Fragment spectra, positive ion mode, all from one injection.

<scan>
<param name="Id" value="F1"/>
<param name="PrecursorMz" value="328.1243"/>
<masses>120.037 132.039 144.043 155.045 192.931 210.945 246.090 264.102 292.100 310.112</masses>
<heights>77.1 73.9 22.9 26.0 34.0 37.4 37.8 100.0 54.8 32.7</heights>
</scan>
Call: Neutral losses: H2O to 310.112. It comes off at 31 s.

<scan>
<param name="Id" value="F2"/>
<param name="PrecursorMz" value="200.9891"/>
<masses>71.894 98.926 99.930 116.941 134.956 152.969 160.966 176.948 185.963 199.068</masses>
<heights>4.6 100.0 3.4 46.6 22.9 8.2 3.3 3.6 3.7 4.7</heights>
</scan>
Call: Reads as inorganic or metal-containing ion. Estimated probability 0.80. It comes off at 94 s.

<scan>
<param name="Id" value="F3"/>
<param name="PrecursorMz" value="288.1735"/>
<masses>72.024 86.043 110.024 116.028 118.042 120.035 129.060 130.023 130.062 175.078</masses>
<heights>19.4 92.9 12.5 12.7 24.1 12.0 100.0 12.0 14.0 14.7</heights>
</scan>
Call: Unknown. It comes off at 145 s.

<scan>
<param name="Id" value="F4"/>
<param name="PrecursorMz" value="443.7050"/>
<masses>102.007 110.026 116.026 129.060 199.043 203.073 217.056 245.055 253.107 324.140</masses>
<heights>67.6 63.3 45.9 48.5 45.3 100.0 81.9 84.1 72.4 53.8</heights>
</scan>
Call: Unassigned. It comes off at 155 s.

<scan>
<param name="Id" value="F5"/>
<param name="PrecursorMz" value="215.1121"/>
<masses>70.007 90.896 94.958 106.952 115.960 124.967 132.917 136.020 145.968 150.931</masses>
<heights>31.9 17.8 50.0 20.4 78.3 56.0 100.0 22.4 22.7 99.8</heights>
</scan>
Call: Reads as inorganic or metal-containing ion. This scan alone may not settle the call. Estimated probability 0.78. It comes off at 23 s.

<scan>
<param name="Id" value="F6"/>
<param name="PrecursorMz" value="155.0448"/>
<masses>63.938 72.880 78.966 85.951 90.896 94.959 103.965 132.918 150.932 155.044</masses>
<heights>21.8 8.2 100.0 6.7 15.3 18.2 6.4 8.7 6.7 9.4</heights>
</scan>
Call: Reads as inorganic or metal-containing ion. Estimated probability 0.80. It comes off at 26 s.

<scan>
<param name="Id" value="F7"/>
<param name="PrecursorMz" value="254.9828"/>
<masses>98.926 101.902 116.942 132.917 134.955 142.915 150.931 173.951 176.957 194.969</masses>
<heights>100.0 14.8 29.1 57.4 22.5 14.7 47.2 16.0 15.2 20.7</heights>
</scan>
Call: Reads as inorganic or metal-containing ion. Estimated probability 0.80. It comes off at 70 s.

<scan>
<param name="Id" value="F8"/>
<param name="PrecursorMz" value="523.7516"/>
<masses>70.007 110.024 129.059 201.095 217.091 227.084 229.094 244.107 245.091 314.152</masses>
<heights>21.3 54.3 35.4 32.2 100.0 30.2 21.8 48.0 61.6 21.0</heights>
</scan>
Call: Unknown. It comes off at 152 s.

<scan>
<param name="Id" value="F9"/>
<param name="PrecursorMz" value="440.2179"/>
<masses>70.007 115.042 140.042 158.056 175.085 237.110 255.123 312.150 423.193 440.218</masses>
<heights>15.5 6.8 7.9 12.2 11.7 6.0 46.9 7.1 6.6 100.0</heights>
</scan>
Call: No annotation. It comes off at 27 s.

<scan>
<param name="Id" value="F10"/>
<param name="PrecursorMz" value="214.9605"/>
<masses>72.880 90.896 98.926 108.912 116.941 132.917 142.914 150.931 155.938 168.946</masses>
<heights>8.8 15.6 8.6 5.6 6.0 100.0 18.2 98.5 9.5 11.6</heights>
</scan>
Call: Reads as inorganic or metal-containing ion. Estimated probability 0.80. It comes off at 128 s.

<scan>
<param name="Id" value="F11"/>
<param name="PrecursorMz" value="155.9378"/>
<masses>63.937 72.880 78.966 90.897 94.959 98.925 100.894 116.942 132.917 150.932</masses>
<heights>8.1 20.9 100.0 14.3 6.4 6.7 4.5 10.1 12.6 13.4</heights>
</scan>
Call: Reads as inorganic or metal-containing ion. Estimated probability 0.80. It comes off at 45 s.

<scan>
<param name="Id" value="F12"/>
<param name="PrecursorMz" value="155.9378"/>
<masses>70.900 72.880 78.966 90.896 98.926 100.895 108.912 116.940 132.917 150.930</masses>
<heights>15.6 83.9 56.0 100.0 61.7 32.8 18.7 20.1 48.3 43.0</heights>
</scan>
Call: Reads as inorganic or metal-containing ion. Estimated probability 0.80. It comes off at 3 s.

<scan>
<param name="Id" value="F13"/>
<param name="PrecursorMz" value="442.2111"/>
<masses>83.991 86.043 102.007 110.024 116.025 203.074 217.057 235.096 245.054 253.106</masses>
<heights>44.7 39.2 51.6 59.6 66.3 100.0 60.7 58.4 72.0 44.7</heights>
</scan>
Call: No annotation. It comes off at 156 s.

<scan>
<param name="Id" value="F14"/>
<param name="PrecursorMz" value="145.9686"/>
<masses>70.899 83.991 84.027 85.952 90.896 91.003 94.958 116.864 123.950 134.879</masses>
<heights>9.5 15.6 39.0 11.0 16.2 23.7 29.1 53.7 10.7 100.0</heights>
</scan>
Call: Reads as inorganic or metal-containing ion. Estimated probability 0.80. It comes off at 18 s.

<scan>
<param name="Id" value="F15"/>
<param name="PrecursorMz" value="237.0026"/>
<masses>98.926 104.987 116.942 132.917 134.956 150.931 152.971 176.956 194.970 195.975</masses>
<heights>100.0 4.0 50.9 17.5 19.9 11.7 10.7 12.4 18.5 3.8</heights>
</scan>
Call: Reads as inorganic or metal-containing ion. Estimated probability 0.80. It comes off at 69 s.

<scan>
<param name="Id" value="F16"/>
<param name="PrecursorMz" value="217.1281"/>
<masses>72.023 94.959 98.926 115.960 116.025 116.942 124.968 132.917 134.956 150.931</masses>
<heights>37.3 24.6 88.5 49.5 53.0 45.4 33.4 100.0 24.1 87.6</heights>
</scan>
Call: Reads as inorganic or metal-containing ion. Estimated probability 0.80. It comes off at 28 s.

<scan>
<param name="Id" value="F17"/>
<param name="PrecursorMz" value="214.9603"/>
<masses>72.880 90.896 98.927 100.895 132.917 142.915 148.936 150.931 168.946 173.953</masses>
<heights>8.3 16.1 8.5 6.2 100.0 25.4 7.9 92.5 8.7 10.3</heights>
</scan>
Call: Reads as inorganic or metal-containing ion. Estimated probability 0.80. It comes off at 11 s.

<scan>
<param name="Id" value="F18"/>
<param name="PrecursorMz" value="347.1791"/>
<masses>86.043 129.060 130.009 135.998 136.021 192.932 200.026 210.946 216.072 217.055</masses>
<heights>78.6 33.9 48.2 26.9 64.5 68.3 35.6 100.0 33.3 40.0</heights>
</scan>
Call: No confident match or formula. It comes off at 28 s.

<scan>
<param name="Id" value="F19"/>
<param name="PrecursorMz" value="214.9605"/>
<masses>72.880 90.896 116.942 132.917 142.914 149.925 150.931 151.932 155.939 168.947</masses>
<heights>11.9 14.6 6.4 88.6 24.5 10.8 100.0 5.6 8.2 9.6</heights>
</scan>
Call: Reads as inorganic or metal-containing ion. Estimated probability 0.80. It comes off at 92 s.

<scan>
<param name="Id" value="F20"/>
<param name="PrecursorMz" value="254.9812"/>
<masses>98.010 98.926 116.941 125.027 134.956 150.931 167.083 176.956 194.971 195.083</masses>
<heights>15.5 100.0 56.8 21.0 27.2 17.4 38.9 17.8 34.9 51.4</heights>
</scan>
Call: Reads as inorganic or metal-containing ion. Estimated probability 0.80. It comes off at 24 s.

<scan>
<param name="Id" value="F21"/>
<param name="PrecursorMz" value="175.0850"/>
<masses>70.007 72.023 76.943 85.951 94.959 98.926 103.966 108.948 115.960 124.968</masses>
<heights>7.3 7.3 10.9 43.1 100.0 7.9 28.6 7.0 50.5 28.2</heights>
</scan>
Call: Reads as inorganic or metal-containing ion. Estimated probability 0.80. It comes off at 19 s.

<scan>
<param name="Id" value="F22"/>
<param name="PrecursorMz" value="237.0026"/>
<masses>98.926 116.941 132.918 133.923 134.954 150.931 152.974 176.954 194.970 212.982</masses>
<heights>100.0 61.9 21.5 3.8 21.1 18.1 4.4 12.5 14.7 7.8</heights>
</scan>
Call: Reads as inorganic or metal-containing ion. Estimated probability 0.80. It comes off at 101 s.

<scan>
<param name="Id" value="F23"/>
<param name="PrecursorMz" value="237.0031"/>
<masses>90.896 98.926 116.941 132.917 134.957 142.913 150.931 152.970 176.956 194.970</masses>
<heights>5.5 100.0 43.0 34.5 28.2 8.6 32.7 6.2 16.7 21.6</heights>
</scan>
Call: Reads as inorganic or metal-containing ion. Estimated probability 0.80. It comes off at 2 s.

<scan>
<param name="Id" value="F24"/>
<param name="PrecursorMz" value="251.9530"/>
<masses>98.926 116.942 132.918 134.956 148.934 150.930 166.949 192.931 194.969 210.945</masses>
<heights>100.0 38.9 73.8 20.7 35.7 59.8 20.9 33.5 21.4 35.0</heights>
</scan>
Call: Reads as inorganic or metal-containing ion. Estimated probability 0.80. It comes off at 51 s.

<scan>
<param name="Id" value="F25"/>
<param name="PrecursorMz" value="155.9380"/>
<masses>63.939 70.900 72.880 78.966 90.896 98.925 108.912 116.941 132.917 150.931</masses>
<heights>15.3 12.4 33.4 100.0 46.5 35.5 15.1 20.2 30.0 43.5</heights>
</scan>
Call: Reads as inorganic or metal-containing ion. Estimated probability 0.80. It comes off at 78 s.

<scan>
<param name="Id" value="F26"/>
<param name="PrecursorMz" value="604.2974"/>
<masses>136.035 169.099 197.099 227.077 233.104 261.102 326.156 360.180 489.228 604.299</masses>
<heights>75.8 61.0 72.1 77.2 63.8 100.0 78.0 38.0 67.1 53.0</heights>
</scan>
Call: Unknown. It comes off at 161 s.

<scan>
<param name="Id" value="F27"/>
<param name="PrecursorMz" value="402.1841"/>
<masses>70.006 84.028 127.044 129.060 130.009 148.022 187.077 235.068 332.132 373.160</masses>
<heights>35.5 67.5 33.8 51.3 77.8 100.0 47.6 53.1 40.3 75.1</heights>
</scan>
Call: Unassigned. It comes off at 57 s.

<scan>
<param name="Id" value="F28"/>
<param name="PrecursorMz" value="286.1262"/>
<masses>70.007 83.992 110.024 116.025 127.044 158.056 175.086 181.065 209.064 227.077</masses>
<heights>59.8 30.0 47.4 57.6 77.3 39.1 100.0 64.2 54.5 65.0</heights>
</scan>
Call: No annotation. It comes off at 17 s.

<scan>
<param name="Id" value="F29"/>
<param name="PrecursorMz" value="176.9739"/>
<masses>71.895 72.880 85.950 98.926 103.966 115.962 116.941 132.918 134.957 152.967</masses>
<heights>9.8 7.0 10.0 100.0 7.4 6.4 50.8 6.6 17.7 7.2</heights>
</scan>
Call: Reads as inorganic or metal-containing ion. Estimated probability 0.80. It comes off at 108 s.

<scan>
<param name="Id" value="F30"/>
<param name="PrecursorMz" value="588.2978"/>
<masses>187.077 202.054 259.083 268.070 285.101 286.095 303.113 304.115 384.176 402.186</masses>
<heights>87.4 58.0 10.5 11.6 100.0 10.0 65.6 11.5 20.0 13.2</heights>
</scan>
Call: Tentative formulas, best first: C30H47NNaO7S+ 0.09. It comes off at 66 s.

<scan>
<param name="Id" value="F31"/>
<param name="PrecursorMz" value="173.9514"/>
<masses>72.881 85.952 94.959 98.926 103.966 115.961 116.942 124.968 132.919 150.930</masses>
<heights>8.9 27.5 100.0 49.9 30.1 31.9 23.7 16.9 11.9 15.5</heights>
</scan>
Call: Reads as inorganic or metal-containing ion. Estimated probability 0.80. It comes off at 39 s.

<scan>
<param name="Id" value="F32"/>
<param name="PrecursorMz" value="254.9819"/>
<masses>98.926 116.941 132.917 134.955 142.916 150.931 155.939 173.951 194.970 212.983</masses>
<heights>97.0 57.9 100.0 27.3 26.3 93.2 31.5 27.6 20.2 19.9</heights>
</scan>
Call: Reads as inorganic or metal-containing ion. Estimated probability 0.80. It comes off at 111 s.

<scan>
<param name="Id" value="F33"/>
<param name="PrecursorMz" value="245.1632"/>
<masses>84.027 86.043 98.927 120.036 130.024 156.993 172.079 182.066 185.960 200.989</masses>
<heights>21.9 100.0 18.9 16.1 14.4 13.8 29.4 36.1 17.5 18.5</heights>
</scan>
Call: No confident match or formula. It comes off at 152 s.

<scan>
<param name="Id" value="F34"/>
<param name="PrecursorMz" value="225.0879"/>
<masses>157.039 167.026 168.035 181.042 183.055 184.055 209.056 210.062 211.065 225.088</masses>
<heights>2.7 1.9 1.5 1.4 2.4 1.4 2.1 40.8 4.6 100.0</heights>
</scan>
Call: Tentative formulas, best first: C10H13N2O4+ 0.90. The first would be C10H12N2O4 as [M+H]+. If C10H13N2O4+: peaks explained: 209.056 C9H9N2O4+, 157.039 C9H5N2O+. It comes off at 178 s.

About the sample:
Species: Bacteroides thetaiotaomicron
Instrument: impact HD
Extract: 50% methanol-water
Treatment: chemical mixture
Strain: VPI-5482
Setting: anaerobic
Time: 48 h
Medium: diluted BHI
Dataset: Human Gut Bacteria Pilot Biotransformation
